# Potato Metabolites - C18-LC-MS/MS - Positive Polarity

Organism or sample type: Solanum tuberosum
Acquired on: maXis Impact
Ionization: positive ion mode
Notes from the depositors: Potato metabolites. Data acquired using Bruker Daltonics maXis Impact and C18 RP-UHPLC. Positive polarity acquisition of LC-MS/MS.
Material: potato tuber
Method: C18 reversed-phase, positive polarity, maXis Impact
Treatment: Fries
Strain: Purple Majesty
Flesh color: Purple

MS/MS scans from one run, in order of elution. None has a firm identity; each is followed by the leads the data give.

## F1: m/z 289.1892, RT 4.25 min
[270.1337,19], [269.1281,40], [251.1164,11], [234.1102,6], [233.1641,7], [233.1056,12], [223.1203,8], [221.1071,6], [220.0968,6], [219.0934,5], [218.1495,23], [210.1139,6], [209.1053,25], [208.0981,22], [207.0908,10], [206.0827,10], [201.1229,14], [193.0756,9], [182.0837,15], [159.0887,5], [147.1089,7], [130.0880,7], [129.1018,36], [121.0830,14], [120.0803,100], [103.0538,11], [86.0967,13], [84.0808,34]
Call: Fragments with one fitting formula: 120.0803 C8H10N+, 103.0538 C8H7+, 86.0967 C5H12N+, 84.0808 C5H10N+.

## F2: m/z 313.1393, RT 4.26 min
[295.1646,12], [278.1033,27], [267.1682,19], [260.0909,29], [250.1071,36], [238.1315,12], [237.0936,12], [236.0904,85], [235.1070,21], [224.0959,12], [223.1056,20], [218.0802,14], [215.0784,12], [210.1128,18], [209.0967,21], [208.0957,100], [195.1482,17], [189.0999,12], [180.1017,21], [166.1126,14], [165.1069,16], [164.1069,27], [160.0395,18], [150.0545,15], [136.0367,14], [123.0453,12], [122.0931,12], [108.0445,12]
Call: C14H21N2O6+; most likely C14H20N2O6 as [M+H]+. No structure assigned. (p = 0.71).
Fragment ions: 108.0445 C6H6NO+; 150.0545 C8H8NO2+; 160.0395 C9H6NO2+; 164.1069 C10H14NO+; 180.1017 C10H14NO2+; 195.1482 C11H19N2O+; 208.0957 C11H14NO3+; 210.1128 C11H16NO3+; 215.0784 C9H13NO5+•; 218.0802 C12H12NO3+ loss of C2H9NO3; 235.1070 C12H15N2O3+ loss of C2H6O3; 236.0904 C12H14NO4+ loss of C2H7NO2; 238.1315 C12H18N2O3+•; 250.1071 C13H16NO4+ loss of CH5NO2; 260.0909 C14H14NO4+ loss of 2 H2O + NH3; 278.1033 C14H16NO5+ loss of H2O + NH3

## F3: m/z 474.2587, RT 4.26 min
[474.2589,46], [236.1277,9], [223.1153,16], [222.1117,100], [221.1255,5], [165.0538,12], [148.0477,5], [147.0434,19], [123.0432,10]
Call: Likely Di-dihydrocaffeoyl spermidine, O=C(CCc1ccc(O)c(O)c1)NCCCCNCCCNC(=O)CCc1ccc(O)c(O)c1 or a close isomer (C25H35N3O6, [M+H]+). Class: Phenols. (p = 0.86).
Fragment ions: 123.0432 C7H7O2+; 147.0434 C9H7O2+; 165.0538 C9H9O3+; 222.1117 C12H16NO3+; 236.1277 C13H18NO3+; 474.2589 precursor
Structure candidates for C25H35N3O6 [M+H]+, most likely first: Di-dihydrocaffeoyl spermidine, O=C(CCc1ccc(O)c(O)c1)NCCCCNCCCNC(=O)CCc1ccc(O)c(O)c1: 0.32; NCCCCN(CCCNC(=O)CCc1ccc(O)c(O)c1)C(=O)CCc1ccc(O)c(O)c1: 0.09; NCCCN(CCCCNC(=O)CCc1ccc(O)c(O)c1)C(=O)CCc1ccc(O)c(O)c1: 0.06; something else: 0.53

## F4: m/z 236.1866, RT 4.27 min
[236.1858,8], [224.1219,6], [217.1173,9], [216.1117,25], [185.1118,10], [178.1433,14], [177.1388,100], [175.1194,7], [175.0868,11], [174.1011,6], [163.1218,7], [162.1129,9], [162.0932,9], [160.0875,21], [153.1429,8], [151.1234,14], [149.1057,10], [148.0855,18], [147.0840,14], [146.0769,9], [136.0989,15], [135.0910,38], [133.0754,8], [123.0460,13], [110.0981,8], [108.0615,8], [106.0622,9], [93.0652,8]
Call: C12H22N5+; most likely C12H21N5 as [M+H]+. No structure assigned. This scan alone may not settle the call. (p = 0.92).
Fragment ions: 133.0754 C8H9N2+; 135.0910 C8H11N2+; 136.0989 C8H12N2+•; 148.0855 C8H10N3+ loss of C4H12N2; 151.1234 C9H15N2+ loss of C3H7N3; 163.1218 C10H15N2+ loss of C2H7N3; 177.1388 C11H17N2+ loss of CH5N3; 236.1858 precursor

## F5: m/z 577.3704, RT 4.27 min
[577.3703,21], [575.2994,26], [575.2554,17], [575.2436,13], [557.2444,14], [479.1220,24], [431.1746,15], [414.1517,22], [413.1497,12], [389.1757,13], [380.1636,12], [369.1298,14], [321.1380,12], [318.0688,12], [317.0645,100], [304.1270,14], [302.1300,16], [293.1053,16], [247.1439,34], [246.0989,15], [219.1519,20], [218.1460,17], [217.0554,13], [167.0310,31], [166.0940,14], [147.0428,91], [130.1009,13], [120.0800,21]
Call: Composition C29H49N6O6+; not identified further. This scan alone may not settle the call.

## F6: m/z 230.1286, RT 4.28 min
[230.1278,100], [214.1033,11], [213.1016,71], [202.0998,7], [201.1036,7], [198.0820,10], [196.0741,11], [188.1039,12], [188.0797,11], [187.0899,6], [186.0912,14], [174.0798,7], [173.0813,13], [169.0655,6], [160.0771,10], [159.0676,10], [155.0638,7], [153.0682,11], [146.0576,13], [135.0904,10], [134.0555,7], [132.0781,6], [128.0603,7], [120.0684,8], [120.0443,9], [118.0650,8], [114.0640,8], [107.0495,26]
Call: C13H16N3O+; most likely C13H15N3O as [M+H]+. No structure assigned. (p = 0.82).
Fragment ions: 107.0495 C7H7O+; 118.0650 C8H8N+; 120.0443 C7H6NO+; 120.0684 C7H8N2+•; 135.0904 C8H11N2+ loss of C5H5NO; 159.0676 C10H9NO+•; 186.0912 C12H12NO+ loss of CH4N2; 213.1016 C13H13N2O+ loss of NH3; 230.1278 precursor

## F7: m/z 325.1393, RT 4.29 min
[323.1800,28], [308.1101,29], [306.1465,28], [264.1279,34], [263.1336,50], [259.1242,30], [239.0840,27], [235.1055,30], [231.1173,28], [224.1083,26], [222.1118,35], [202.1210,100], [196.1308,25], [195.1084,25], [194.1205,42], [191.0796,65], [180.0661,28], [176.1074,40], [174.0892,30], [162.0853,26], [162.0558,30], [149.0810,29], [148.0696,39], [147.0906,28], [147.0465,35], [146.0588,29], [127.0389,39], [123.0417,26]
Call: Tentative composition C15H21N2O6+. This scan alone may not settle the call.

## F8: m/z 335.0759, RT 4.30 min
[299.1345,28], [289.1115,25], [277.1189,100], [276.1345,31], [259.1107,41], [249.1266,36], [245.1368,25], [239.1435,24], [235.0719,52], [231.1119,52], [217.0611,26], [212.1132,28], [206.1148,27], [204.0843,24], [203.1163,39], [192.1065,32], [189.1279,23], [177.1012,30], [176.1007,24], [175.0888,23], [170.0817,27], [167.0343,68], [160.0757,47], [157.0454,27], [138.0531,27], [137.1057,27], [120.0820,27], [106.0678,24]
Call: Fragments with one fitting formula: 170.0817 C8H12NO3+.

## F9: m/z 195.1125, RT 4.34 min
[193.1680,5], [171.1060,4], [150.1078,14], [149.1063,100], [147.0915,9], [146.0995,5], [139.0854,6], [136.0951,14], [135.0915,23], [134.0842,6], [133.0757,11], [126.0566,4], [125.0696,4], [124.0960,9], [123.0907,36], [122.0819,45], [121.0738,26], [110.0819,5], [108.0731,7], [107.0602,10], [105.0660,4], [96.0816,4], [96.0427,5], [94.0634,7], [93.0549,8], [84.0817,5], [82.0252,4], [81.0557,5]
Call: C10H15N2O2+; most likely C10H14N2O2 as [M+H]+. No structure assigned. This scan alone may not settle the call. (p = 0.89).
Fragment ions: 105.0660 C3H9N2O2+ loss of C7H6; 107.0602 C6H7N2+ loss of C4H8O2; 123.0907 C7H11N2+ loss of C3H4O2; 125.0696 C6H9N2O+ loss of C4H6O; 133.0757 C8H9N2+ loss of C2H6O2; 135.0915 C8H11N2+ loss of C2H4O2; 139.0854 C7H11N2O+ loss of C3H4O; 147.0915 C9H11N2+ loss of CH4O2; 149.1063 C9H13N2+ loss of CH2O2

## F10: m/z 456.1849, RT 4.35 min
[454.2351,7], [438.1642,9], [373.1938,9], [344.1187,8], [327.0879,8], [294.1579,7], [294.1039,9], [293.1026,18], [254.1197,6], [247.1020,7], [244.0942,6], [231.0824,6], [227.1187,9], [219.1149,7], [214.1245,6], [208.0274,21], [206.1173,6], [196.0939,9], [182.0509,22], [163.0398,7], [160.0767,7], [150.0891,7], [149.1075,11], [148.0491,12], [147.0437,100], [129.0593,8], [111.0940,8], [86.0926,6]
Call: Tentative composition C21H30NO10+. This scan alone may not settle the call. (p = 0.73).
Fragment ions: 147.0437 C9H7O2+; 206.1173 C12H16NO2+; 219.1149 C17H15+; 293.1026 C15H17O6+

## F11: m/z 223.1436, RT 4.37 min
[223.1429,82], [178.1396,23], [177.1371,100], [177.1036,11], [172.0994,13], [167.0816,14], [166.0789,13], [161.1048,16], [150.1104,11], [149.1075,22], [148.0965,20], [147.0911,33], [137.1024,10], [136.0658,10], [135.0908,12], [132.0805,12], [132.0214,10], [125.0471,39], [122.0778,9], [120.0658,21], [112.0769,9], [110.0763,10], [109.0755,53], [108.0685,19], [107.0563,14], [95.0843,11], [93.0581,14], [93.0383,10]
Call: Tentative composition C12H19N2O2+. (p = 0.87).
Fragment ions: 93.0581 C6H7N+•; 95.0843 C7H11+; 108.0685 C6H8N2+•; 109.0755 C6H9N2+; 125.0471 C6H7NO2+•; 132.0805 C9H10N+ loss of C3H9NO2; 135.0908 C8H11N2+ loss of C4H8O2; 147.0911 C9H11N2+ loss of C3H8O2; 149.1075 C9H13N2+ loss of C3H6O2; 167.0816 C8H11N2O2+ loss of C4H8; 172.0994 C11H12N2+•; 177.1371 C11H17N2+ loss of CH2O2; 223.1429 precursor

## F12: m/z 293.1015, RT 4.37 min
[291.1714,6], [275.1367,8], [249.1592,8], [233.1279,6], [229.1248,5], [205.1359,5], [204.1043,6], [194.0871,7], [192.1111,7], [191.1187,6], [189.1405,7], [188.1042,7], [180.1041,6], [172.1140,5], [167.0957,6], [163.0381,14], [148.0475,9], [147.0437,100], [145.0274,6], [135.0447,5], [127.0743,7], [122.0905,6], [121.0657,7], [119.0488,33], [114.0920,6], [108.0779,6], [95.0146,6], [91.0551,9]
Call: C15H17O6+; most likely C15H16O6 as [M+H]+. No structure assigned. Class: Cinnamic acids and derivatives. (p = 0.78).
Fragment ions: 91.0551 C7H7+; 119.0488 C8H7O+; 127.0743 C7H11O2+; 135.0447 C8H7O2+; 145.0274 C9H5O2+; 147.0437 C9H7O2+; 163.0381 C9H7O3+

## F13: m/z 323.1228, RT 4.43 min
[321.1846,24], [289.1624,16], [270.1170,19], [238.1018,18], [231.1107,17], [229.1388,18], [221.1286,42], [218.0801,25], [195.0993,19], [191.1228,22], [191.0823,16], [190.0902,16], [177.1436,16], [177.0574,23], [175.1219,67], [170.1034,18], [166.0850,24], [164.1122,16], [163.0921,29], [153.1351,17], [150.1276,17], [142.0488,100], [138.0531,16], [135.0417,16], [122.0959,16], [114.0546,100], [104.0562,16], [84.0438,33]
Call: Fragments with one fitting formula: 150.1276 C10H16N+, 142.0488 C6H8NO3+, 122.0959 C8H12N+, 114.0546 C5H8NO2+, 84.0438 C4H6NO+.

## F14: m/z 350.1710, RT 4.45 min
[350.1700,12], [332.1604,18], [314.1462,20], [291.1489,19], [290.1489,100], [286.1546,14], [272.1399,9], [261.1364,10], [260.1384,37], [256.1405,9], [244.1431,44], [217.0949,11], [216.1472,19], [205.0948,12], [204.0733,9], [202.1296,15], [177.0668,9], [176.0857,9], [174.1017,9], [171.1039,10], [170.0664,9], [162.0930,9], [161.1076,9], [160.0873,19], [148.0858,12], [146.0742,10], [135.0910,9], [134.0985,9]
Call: C17H24N3O5+; most likely C17H23N3O5 as [M+H]+. No structure assigned. (p = 0.88).
Fragment ions: 135.0910 C8H11N2+; 148.0858 C8H10N3+; 160.0873 C9H10N3+; 161.1076 C10H13N2+; 174.1017 C10H12N3+; 244.1431 C14H18N3O+; 260.1384 C14H18N3O2+ loss of C3H6O3; 286.1546 C16H20N3O2+ loss of CH2O2 + H2O; 290.1489 C15H20N3O3+ loss of C2H4O2; 332.1604 C17H22N3O4+ loss of H2O; 350.1700 precursor

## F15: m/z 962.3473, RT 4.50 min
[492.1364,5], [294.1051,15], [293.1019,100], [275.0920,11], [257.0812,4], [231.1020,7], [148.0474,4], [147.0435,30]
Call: Tentative composition C42H60NO24+. (p = 0.51).
Fragment ions: 147.0435 C9H7O2+; 231.1020 C14H15O3+; 257.0812 C15H13O4+; 275.0920 C15H15O5+; 293.1019 C15H17O6+

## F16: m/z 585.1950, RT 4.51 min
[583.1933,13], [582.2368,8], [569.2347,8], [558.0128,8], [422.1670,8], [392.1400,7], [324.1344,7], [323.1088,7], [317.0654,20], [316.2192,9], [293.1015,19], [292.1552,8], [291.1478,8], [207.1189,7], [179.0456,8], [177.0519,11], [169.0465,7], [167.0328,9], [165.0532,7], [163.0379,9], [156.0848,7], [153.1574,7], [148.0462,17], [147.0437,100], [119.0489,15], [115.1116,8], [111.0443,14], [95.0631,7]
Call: Tentative composition C30H33O12+. This scan alone may not settle the call. (p = 0.71).
Fragment ions: 111.0443 C6H7O2+; 115.1116 C7H15O+; 119.0489 C8H7O+; 147.0437 C9H7O2+; 163.0379 C9H7O3+; 165.0532 C9H9O3+; 167.0328 C8H7O4+; 293.1015 C15H17O6+; 317.0654 C16H13O7+

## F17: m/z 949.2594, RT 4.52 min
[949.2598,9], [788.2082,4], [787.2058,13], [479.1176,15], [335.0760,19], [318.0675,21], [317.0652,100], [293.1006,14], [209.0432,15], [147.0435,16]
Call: Tentatively COc1cc(-c2[o+]c3cc(O)cc(OC4OC(CO)C(O)C(O)C4O)c3cc2OC2OC(COC3OC(C)C(OC(=O)C=Cc4ccc(O)c(O)c4)C(O)C3O)C(O)C(O)C2O)cc(O)c1O or a related isomer (C43H49O24, [M]+). Class: Flavonoids. (p = 0.53).
Fragment ions: 147.0435 C9H7O2+; 209.0432 C10H9O5+; 293.1006 C15H17O6+; 317.0652 C16H13O7+; 335.0760 C16H15O8+; 479.1176 C22H23O12+; 787.2058 C37H39O19+; 949.2598 precursor
Structure candidates for C43H49O24 [M]+, most likely first: COc1cc(-c2[o+]c3cc(O)cc(OC4OC(CO)C(O)C(O)C4O)c3cc2OC2OC(COC3OC(C)C(OC(=O)C=Cc4ccc(O)c(O)c4)C(O)C3O)C(O)C(O)C2O)cc(O)c1O: 0.38; COc1cc(-c2[o+]c3cc(O)cc(OC4OC(CO)C(O)C(O)C4O)c3cc2OC2OC(COC3OC(C)C(O)C(O)C3O)C(O)C(OC(=O)C=Cc3ccc(O)c(O)c3)C2O)cc(O)c1O: 0.06; something else: 0.56

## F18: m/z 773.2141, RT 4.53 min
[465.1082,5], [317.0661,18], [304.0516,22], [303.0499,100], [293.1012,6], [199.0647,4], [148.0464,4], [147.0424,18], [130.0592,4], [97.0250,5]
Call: Tentatively CC1OC(OCC2OC(Oc3c(-c4ccc(O)c(O)c4)oc4cc(O)cc(O)c4c3=O)C(O)C(O)C2OC2OC(CO)C(O)C(O)C2O)C(O)C(O)C1O or a related isomer (C33H40O21, [M+H]+). (p = 0.51).
Fragment ions: 293.1012 C15H17O6+; 303.0499 C15H11O7+; 317.0661 C16H13O7+; 465.1082 C14H25O17+

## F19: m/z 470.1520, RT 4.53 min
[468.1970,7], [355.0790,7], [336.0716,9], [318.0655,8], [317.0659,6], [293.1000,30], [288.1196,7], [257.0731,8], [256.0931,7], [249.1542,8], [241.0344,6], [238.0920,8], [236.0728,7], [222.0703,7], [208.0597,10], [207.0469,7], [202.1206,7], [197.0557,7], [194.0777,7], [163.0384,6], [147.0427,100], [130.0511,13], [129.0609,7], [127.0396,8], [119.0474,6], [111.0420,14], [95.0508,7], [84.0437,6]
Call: Fragments with one fitting formula: 127.0396 C6H7O3+, 84.0437 C4H6NO+.
